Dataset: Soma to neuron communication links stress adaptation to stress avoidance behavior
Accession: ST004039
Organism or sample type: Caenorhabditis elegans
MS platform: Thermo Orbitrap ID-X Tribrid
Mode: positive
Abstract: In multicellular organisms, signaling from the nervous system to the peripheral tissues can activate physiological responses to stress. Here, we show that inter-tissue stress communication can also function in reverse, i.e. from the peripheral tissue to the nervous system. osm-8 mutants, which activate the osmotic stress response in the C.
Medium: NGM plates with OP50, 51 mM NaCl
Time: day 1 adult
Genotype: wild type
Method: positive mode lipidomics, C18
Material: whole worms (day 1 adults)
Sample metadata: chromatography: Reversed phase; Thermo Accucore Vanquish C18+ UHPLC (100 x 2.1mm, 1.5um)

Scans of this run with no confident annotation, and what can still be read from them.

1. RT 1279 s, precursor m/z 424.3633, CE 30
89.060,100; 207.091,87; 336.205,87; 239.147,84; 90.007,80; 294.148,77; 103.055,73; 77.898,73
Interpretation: Likely Laureth-5, CCCCCCCCCCCCOCCOCCOCCOCCOCCO or a close isomer (C22H46O6, [M+NH4]+). Much of the strong signal is not assigned to this ion.

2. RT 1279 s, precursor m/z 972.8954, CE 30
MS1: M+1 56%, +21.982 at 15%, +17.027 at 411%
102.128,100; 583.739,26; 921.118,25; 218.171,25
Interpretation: Ion formula probably C62H118NO6+. Likely class: Glycerolipids.

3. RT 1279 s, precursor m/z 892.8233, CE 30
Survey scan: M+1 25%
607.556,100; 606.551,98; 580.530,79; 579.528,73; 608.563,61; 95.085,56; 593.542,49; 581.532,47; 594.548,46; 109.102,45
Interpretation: Composition C56H108NO6+; not identified further. The selected precursor is its M+2 isotope peak.
